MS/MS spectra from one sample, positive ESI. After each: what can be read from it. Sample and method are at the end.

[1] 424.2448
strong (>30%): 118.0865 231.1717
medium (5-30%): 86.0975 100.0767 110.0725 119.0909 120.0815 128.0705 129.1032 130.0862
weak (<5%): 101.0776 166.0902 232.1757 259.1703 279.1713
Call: Ion C21H34N3O6+, likely [M+H]+ of C21H33N3O6; structure open. Likely class: Carboxylic acids and derivatives. A better scan would help confirm this. Confidence 0.90. tR 3.4 min.
Peaks: 279.1713 C15H23N2O3+; 259.1703 C17H23O2+; 231.1717 C11H23N2O3+; 130.0862 C6H12NO2+; 129.1032 C6H13N2O+; 128.0705 C6H10NO2+; 120.0815 C8H10N+; 118.0865 C5H12NO2+; 110.0725 C5H8N3+; 100.0767 C5H10NO+; 86.0975 C5H12N+

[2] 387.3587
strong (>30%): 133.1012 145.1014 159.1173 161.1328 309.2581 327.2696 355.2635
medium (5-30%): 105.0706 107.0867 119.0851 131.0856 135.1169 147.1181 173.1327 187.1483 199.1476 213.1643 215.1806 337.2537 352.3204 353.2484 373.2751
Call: Low-mass fragments fit 173.1327 C13H17+, 161.1328 C12H17+, 159.1173 C12H15+, 147.1181 C11H15+, 145.1014 C11H13+, 135.1169 C10H15+, 133.1012 C10H13+, 131.0856 C10H11+, 107.0867 C8H11+, 105.0706 C8H9+. tR 5.6 min.

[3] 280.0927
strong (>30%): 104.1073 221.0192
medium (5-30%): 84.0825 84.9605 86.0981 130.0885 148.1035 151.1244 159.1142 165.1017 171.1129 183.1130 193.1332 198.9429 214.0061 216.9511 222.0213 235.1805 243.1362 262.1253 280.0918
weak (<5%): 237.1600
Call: [M+Na]+ of C8H20NO6P; best candidate, uncertain: Glycero-3-phosphocholine, C[N+](C)(C)CCOP(=O)([O-])OCC(O)CO. Likely class: Glycerophospholipids. Confidence 0.58. tR 0.2 min.
Peaks: 280.0918 C8H20NNaO6P+ precursor; 221.0192 C5H11NaO6P+ (loss of C3H9N); 104.1073 C5H14NO+
Chance of each structure for C8H20NO6P [M+Na]+: Glycero-3-phosphocholine, C[N+](C)(C)CCOP(=O)([O-])OCC(O)CO: 0.58; beta-glycerylphosphocholine, C[N+](C)(C)CCOP(=O)([O-])OC(CO)CO: 0.10; other: 0.32

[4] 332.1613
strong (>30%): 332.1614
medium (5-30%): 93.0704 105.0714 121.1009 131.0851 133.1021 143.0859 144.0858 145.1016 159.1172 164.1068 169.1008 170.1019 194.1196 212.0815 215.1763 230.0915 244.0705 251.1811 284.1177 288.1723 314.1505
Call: Precursor loses H2O to 314.1505, CO2 to 288.1723. Low-mass fragments fit 159.1172 C12H15+, 145.1016 C11H13+, 143.0859 C11H11+, 133.1021 C10H13+, 121.1009 C9H13+, 93.0704 C7H9+. tR 3.9 min.

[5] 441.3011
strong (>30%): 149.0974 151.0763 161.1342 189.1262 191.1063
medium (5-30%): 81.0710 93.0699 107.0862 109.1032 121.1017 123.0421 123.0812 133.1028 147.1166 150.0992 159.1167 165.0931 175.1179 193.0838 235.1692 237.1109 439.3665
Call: Tentative composition C28H41O4+. Confidence 0.89. tR 6.5 min.
Peaks: 235.1692 C15H23O2+; 159.1167 C12H15+; 151.0763 C9H11O2+; 149.0974 C10H13O+; 147.1166 C11H15+; 123.0812 C8H11O+; 121.1017 C9H13+; 107.0862 C8H11+; 93.0699 C7H9+; 81.0710 C6H9+
Chance of each structure for C28H40O4 [M+H]+: 13'-carboxy-gamma-tocotrienol, CC(=CCCC(C)=CCCC1(C)CCc2cc(O)c(C)c(C)c2O1)CCC=C(C)C(=O)O: 0.20; COc1cc(C)c(O)c(CC=C(C)CC(=O)C=C(C)CCCC(C)C(=O)CC=C(C)C)c1: 0.07; COc1cc(C)c(O)c(CC=C(C)CC(O)C=C(C)CCC=C(C)C(=O)CC=C(C)C)c1: 0.05; COc1c(C)cc(O)cc1CC=C(C)CC(=O)CC1(C)CCCC1(C)C(=O)CC=C(C)C: 0.04; other: 0.64

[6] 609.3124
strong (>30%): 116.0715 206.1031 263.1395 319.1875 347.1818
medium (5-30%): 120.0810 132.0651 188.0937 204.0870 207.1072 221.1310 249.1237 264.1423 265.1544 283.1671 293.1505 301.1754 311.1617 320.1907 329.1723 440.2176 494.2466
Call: Ion C29H45N4O10+, likely [M+H]+ of C29H44N4O10; structure open. Confidence 0.89. tR 3.6 min.
Peaks: 347.1818 C15H27N2O7+; 329.1723 C15H25N2O6+; 319.1875 C14H27N2O6+; 311.1617 C15H23N2O5+; 301.1754 C14H25N2O5+; 293.1505 C15H21N2O4+; 283.1671 C14H23N2O4+; 265.1544 C14H21N2O3+; 263.1395 C14H19N2O3+; 249.1237 C13H17N2O3+; 206.1031 C8H16NO5+; 204.0870 C8H14NO5+; 120.0810 C8H10N+; 116.0715 C5H10NO2+

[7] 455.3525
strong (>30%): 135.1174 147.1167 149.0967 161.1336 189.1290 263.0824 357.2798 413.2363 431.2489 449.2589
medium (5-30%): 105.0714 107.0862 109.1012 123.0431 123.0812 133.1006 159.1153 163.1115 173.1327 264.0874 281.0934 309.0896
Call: Tentative composition C30H47O3+. Confidence 0.63. tR 5.5 min.
Peaks: 357.2798 C24H37O2+ (loss of C6H10O); 189.1290 C13H17O+; 173.1327 C13H17+; 163.1115 C11H15O+; 161.1336 C12H17+; 149.0967 C10H13O+; 147.1167 C11H15+; 135.1174 C10H15+; 123.0812 C8H11O+; 109.1012 C8H13+; 107.0862 C8H11+

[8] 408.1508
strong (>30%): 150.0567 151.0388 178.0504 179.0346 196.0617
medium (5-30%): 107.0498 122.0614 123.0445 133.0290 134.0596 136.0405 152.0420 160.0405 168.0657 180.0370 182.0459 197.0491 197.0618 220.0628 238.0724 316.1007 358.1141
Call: Ion C16H26NO11+, likely [M+H]+ of C16H25NO11; structure open. Likely class: Organooxygen compounds. Confidence 0.87. tR 2.3 min.
Peaks: 358.1141 C15H20NO9+ (loss of CH6O2); 196.0617 C9H10NO4+; 182.0459 C8H8NO4+; 179.0346 C9H7O4+; 178.0504 C9H8NO3+; 168.0657 C8H10NO3+; 160.0405 C9H6NO2+; 151.0388 C8H7O3+; 136.0405 C7H6NO2+; 134.0596 C8H8NO+; 133.0290 C8H5O2+; 123.0445 C7H7O2+; 122.0614 C7H8NO+; 107.0498 C7H7O+
Chance of each structure for C16H25NO11 [M+H]+: COC1(C(=O)O)CC(O)C(NC(C)=O)C(C(OC(C)=O)C(O)COC(C)=O)O1 (in silico): 0.08; COC1(C(=O)O)CC(OC(C)=O)C(NC(C)=O)C(C(O)C(O)COC(C)=O)O1: 0.04; other: 0.88

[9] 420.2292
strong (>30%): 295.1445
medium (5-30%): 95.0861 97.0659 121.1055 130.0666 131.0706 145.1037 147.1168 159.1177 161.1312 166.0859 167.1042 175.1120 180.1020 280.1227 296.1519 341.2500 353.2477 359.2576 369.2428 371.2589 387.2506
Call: Ion C25H30N3O3+, likely [M+H]+ of C25H29N3O3; structure open. Confidence 0.76. tR 5.2 min.
Peaks: 296.1519 C18H20N2O2+•; 295.1445 C18H19N2O2+; 180.1020 C10H14NO2+; 175.1120 C12H15O+; 159.1177 C12H15+; 147.1168 C11H15+; 130.0666 C9H8N+; 97.0659 C6H9O+; 95.0861 C7H11+

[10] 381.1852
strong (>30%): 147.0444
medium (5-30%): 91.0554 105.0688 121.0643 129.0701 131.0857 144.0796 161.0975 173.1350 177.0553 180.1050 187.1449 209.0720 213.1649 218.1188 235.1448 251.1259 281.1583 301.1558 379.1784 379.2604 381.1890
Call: Low-mass fragments fit 131.0857 C10H11+, 129.0701 C10H9+, 91.0554 C7H7+. Formula candidates: C19H29N2O4S+ (70% of fragment height). tR 4.1 min.

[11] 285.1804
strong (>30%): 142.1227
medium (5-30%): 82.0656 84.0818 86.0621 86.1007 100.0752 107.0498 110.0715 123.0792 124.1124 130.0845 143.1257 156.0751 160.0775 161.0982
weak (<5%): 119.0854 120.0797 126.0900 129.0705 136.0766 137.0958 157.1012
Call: Low-mass fragments fit 124.1124 C8H14N+, 110.0715 C5H8N3+, 107.0498 C7H7O+, 84.0818 C5H10N+, 82.0656 C5H8N+. tR 2.5 min.

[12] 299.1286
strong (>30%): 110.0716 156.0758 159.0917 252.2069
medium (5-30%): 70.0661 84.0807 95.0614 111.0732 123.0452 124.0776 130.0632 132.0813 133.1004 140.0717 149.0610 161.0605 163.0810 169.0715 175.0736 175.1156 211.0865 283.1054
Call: Low-mass fragments fit 159.0917 C10H11N2+, 140.0717 C7H10NO2+, 132.0813 C9H10N+, 123.0452 C7H7O2+, 110.0716 C5H8N3+, 95.0614 C5H7N2+, 84.0807 C5H10N+, 70.0661 C4H8N+. Commonly read as 159.0917 (tryptophan immonium), 110.0716 (histidine immonium), though other structures fit. tR 3.0 min.

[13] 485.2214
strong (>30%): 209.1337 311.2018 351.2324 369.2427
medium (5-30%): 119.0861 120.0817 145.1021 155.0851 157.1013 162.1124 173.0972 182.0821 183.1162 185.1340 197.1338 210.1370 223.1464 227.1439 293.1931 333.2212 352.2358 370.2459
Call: Low-mass fragments fit 157.1013 C12H13+, 145.1021 C11H13+, 120.0817 C8H10N+, 119.0861 C9H11+. tR 4.4 min.

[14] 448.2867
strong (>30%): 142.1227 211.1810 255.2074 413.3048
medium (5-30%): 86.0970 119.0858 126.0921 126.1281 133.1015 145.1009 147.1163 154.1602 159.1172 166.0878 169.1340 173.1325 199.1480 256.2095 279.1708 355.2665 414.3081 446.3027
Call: Low-mass fragments fit 173.1325 C13H17+, 159.1172 C12H15+, 154.1602 C10H20N+, 133.1015 C10H13+, 126.1281 C8H16N+, 126.0921 C7H12NO+, 119.0858 C9H11+, 86.0970 C5H12N+. Commonly read as 86.0970 (leucine or isoleucine immonium), though other structures fit. tR 4.8 min.

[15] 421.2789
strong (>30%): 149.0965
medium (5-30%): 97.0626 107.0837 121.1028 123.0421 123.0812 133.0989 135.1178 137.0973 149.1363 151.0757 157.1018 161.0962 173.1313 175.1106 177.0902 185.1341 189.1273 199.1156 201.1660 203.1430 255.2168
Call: Low-mass fragments fit 157.1018 C12H13+, 137.0973 C9H13O+, 135.1178 C10H15+, 123.0812 C8H11O+. tR 6.1 min.

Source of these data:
Organism or sample type: Mus musculus
Instrument: maXis
Preparation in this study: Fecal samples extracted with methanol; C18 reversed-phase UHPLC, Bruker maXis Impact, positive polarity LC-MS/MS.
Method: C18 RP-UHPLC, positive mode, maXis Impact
Extract: methanol
Material: feces
Project: SEED Mouse Fecal
MassIVE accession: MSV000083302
